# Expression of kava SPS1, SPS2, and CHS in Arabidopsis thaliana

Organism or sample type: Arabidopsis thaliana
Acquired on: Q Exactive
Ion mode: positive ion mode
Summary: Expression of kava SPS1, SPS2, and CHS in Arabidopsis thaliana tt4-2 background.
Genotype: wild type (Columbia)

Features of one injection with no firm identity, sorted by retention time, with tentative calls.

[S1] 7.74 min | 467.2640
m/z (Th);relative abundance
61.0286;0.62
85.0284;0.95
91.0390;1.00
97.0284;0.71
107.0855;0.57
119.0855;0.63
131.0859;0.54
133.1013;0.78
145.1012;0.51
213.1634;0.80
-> Likely the lipid MGMG 16:4 (C25H40O9, [M+H-H2O]+). (p = 0.76).
Peaks:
  61.0286 C2H5O2+
  85.0284 C4H5O2+
  91.0390 C3H7O3+
  97.0284 C5H5O2+
  107.0855 C8H11+
  119.0855 C9H11+
  131.0859 C10H11+
  133.1013 C10H13+
  145.1012 C11H13+
  213.1634 C16H21+

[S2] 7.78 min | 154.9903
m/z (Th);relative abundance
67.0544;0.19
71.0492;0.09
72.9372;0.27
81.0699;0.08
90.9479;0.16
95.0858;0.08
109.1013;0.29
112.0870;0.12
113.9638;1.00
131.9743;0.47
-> Reads as iron adduct ion (FeC4H7N2O+). (p = 0.92)

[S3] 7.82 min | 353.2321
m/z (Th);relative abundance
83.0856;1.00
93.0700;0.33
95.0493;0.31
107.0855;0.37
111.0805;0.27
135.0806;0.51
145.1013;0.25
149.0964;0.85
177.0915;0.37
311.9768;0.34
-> Ion C20H33O5+, likely [M+H]+ of C20H32O5; structure open. (p = 0.84).
Peaks:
  83.0856 C6H11+
  93.0700 C7H9+
  95.0493 C6H7O+
  107.0855 C8H11+
  111.0805 C7H11O+
  135.0806 C9H11O+
  145.1013 C11H13+
  149.0964 C10H13O+
  177.0915 C11H13O2+

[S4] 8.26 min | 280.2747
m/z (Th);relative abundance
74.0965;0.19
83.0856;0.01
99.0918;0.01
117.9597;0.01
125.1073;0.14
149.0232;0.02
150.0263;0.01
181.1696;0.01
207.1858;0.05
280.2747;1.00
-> Ion C17H34N3+, likely [M+H]+ of C17H33N3; structure open. (p = 0.85).
Peaks:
  74.0965 C4H12N+
  99.0918 C5H11N2+
  125.1073 C7H13N2+
  207.1858 C13H23N2+ (loss of C4H11N)
  280.2747 precursor
Structure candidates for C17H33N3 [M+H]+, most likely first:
  2,3-dicyclohexyl-1,1-diethylguanidine, CCN(CC)C(=NC1CCCCC1)NC1CCCCC1, p=0.34
  something else, p=0.66

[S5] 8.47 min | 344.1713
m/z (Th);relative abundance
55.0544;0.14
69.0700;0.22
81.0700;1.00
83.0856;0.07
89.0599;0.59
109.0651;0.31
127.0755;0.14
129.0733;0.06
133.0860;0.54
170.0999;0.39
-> Low-mass fragments fit 133.0860 C6H13O3+, 127.0755 C7H11O2+, 109.0651 C7H9O+, 89.0599 C4H9O2+, 83.0856 C6H11+, 81.0700 C6H9+, 69.0700 C5H9+, 55.0544 C4H7+. Commonly read as 133.0860 (polyethylene glycol unit), 89.0599 (polyethylene glycol unit), though other structures fit. Ranked ion formulas (unconfirmed): C16H26NO7+ 0.10. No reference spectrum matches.

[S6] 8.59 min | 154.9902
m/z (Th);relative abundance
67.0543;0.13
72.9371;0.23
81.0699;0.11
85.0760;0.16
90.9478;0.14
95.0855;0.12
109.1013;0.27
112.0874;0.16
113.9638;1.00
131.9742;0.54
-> Reads as iron adduct ion (FeC4H7N2O+). (p = 0.92)

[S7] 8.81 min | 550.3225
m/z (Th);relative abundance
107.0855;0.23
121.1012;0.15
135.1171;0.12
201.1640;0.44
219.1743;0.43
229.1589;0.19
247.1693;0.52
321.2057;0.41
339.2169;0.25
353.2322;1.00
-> Ion C26H48NO11+, likely [M+NH4]+ of C26H44O11; structure open. (p = 0.87).
Peaks:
  107.0855 C8H11+
  121.1012 C9H13+
  135.1171 C10H15+
  201.1640 C15H21+
  219.1743 C15H23O+
  229.1589 C16H21O+
  247.1693 C16H23O2+
  339.2169 C19H31O5+
  353.2322 C20H33O5+

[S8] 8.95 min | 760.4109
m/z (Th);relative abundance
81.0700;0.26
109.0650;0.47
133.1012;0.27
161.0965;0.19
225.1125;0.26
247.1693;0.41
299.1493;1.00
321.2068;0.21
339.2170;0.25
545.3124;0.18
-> Tentative composition C37H62NO15+. This ion alone may not settle the call. (p = 0.65).
Peaks:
  81.0700 C6H9+
  109.0650 C7H9O+
  133.1012 C10H13+
  161.0965 C11H13O+
  225.1125 C12H17O4+
  247.1693 C16H23O2+
  299.1493 C15H23O6+
  321.2068 C19H29O4+
  339.2170 C19H31O5+

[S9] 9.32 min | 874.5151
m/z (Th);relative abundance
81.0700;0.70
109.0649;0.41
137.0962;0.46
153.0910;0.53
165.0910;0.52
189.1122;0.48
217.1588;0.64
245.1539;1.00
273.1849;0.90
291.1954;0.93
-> Tentative composition C44H76NO16+. (p = 0.70).
Peaks:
  81.0700 C6H9+
  109.0649 C7H9O+
  137.0962 C9H13O+
  153.0910 C9H13O2+
  165.0910 C10H13O2+
  189.1122 C9H17O4+
  217.1588 C15H21O+
  245.1539 C16H21O2+
  273.1849 C18H25O2+
  291.1954 C18H27O3+

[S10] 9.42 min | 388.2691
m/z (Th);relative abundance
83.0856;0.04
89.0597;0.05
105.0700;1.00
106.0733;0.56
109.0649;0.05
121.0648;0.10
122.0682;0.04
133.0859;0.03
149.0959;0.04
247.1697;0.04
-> Low-mass fragments fit 121.0648 C8H9O+, 105.0700 C8H9+. No confident formula. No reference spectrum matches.

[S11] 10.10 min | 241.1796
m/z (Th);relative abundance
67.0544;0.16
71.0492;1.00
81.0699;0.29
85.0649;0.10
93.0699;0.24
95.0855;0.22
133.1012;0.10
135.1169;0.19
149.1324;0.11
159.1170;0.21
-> Ion C14H25O3+, likely [M+H]+ of C14H24O3; structure open. (p = 0.86).
Peaks:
  67.0544 C5H7+
  71.0492 C4H7O+
  81.0699 C6H9+
  85.0649 C5H9O+
  93.0699 C7H9+
  95.0855 C7H11+
  135.1169 C10H15+
  149.1324 C11H17+ (loss of C3H8O3)
  159.1170 C12H15+ (loss of C2H10O3)
Structure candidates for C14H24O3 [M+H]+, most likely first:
  methyl 12-methoxydodeca-9,11-dienoate, COC=CC=CCCCCCCCC(=O)OC, p=0.21
  something else, p=0.79

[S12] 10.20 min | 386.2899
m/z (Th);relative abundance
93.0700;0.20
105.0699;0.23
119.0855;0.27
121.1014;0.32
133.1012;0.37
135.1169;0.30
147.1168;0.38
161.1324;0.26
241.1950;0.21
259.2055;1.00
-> A weak lead: MG 18:3;O, C21H36O5, [M+NH4]+. (p = 0.55).
Peaks:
  93.0700 C7H9+
  105.0699 C8H9+
  119.0855 C9H11+
  121.1014 C9H13+
  133.1012 C10H13+
  135.1169 C10H15+
  147.1168 C11H15+
  161.1324 C12H17+
  241.1950 C18H25+
  259.2055 C18H27O+

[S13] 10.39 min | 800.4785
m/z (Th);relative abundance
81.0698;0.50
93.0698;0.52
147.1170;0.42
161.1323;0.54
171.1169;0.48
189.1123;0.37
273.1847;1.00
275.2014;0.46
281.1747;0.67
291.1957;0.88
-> Tentative composition C41H70NO14+. (p = 0.88).
Peaks:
  81.0698 C6H9+
  93.0698 C7H9+
  147.1170 C11H15+
  161.1323 C12H17+
  171.1169 C13H15+
  189.1123 C9H17O4+
  273.1847 C18H25O2+
  275.2014 C18H27O2+
  281.1747 C16H25O4+
  291.1957 C18H27O3+

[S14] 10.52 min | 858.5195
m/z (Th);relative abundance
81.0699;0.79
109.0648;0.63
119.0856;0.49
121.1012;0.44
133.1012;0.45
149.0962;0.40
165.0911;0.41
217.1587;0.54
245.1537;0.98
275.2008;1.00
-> Low-mass fragments fit 165.0911 C10H13O2+, 149.0962 C10H13O+, 133.1012 C10H13+, 121.1012 C9H13+, 119.0856 C9H11+, 109.0648 C7H9O+, 81.0699 C6H9+. No confident formula. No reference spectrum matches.

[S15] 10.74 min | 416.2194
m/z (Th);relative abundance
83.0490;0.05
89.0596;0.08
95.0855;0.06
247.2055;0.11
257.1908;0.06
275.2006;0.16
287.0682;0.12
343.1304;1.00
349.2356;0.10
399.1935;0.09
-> Neutral losses: C2H8NO4P to 275.2006. Ranked ion formulas (unconfirmed): C20H35NO6P+ 0.78; C25H31NNaO3+ 0.08. Assuming C20H35NO6P+: fragment formulas: 399.1935 C20H32O6P+, 343.1304 C16H24O6P+, 287.0682 C12H16O6P+, 275.2006 C18H27O2+, 257.1908 C18H25O+, 247.2055 C17H27O+, 95.0855 C7H11+, 89.0596 C4H9O2+, 83.0490 C5H7O+. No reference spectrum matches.
